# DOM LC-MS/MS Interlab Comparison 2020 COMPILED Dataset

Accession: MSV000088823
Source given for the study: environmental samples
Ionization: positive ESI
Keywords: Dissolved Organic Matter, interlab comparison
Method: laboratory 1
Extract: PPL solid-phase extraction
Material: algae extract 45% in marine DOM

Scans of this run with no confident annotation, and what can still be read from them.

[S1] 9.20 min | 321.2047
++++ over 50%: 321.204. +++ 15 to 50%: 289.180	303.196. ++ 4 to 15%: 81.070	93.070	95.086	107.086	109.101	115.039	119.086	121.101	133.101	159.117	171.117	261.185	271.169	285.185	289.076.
Tentative composition C17H30NaO4+. Another ion of the same compound would help confirm this.
Peak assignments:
81.070 C6H9+
93.070 C7H9+
95.086 C7H11+
107.086 C8H11+
109.101 C8H13+
115.039 C5H7O3+
119.086 C9H11+
133.101 C10H13+
159.117 C12H15+
171.117 C13H15+
261.185 C17H25O2+
321.204 C17H30NaO4+ precursor

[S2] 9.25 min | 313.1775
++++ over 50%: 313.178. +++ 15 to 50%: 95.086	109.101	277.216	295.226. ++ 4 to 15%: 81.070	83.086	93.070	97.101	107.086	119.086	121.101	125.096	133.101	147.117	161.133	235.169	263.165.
Ion formula C18H26NaO3+; adduct and structure open. Another ion of the same compound would help confirm this.
Peak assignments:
81.070 C6H9+
83.086 C6H11+
93.070 C7H9+
95.086 C7H11+
97.101 C7H13+
107.086 C8H11+
109.101 C8H13+
119.086 C9H11+
125.096 C8H13O+
133.101 C10H13+
147.117 C11H15+
161.133 C12H17+
235.169 C15H23O2+
313.178 C18H26NaO3+ precursor

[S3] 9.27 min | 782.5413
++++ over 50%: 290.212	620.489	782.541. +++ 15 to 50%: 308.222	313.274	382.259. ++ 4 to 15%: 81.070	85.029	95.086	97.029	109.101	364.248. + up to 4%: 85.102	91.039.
Neutral losses: C6H10O5 to 620.489. By mass alone: 97.029 C5H5O2+, 95.086 C7H11+, 85.029 C4H5O2+, 81.070 C6H9+.

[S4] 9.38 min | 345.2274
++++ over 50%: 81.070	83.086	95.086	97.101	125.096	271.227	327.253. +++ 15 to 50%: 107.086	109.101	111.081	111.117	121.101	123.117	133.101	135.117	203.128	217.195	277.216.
Tentative composition C18H33O6+. Another ion of the same compound would help confirm this.
Peak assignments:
81.070 C6H9+
83.086 C6H11+
95.086 C7H11+
97.101 C7H13+
107.086 C8H11+
109.101 C8H13+
111.081 C7H11O+
111.117 C8H15+
123.117 C9H15+
125.096 C8H13O+
133.101 C10H13+
135.117 C10H15+
203.128 C10H19O4+
217.195 C16H25+
271.227 C16H31O3+

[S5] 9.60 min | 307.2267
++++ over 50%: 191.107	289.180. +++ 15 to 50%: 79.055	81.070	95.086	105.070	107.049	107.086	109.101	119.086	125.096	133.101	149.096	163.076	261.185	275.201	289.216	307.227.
Ion formula C19H31O3+; adduct and structure open. A better scan would help confirm this.
Peak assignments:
79.055 C6H7+
81.070 C6H9+
95.086 C7H11+
105.070 C8H9+
107.049 C7H7O+
107.086 C8H11+
109.101 C8H13+
119.086 C9H11+
125.096 C8H13O+
133.101 C10H13+
149.096 C10H13O+
163.076 C10H11O2+
191.107 C12H15O2+
261.185 C17H25O2+
275.201 C18H27O2+
289.216 C19H29O2+
307.227 C19H31O3+ precursor

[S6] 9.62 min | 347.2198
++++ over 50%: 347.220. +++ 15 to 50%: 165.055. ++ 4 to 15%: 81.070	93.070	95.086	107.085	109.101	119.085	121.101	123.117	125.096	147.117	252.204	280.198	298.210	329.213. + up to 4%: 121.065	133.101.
Tentative composition C19H32NaO4+. Another ion of the same compound would help confirm this.
Peak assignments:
81.070 C6H9+
93.070 C7H9+
95.086 C7H11+
107.085 C8H11+
109.101 C8H13+
119.085 C9H11+
121.065 C8H9O+
123.117 C9H15+
125.096 C8H13O+
133.101 C10H13+
147.117 C11H15+
165.055 C9H9O3+
347.220 C19H32NaO4+ precursor

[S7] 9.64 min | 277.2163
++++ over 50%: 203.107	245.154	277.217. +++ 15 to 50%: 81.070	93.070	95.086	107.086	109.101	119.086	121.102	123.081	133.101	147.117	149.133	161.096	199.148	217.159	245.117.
Ion formula C18H29O2+; adduct and structure open.
Peak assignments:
81.070 C6H9+
93.070 C7H9+
95.086 C7H11+
107.086 C8H11+
109.101 C8H13+
119.086 C9H11+
123.081 C8H11O+
133.101 C10H13+
147.117 C11H15+
149.133 C11H17+
161.096 C11H13O+
199.148 C15H19+
217.159 C15H21O+
277.217 C18H29O2+ precursor

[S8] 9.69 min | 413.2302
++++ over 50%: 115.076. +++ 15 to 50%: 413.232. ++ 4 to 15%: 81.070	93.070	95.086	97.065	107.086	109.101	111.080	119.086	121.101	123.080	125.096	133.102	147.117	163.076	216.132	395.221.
By mass alone: 147.117 C11H15+, 133.102 C10H13+, 125.096 C8H13O+, 123.080 C8H11O+, 119.086 C9H11+, 115.076 C6H11O2+, 111.080 C7H11O+, 109.101 C8H13+, 107.086 C8H11+, 97.065 C6H9O+, 95.086 C7H11+, 93.070 C7H9+, 81.070 C6H9+. Candidate ion formulas, none certain: C23H34NaO5+ (score 0.14, explains 84%).
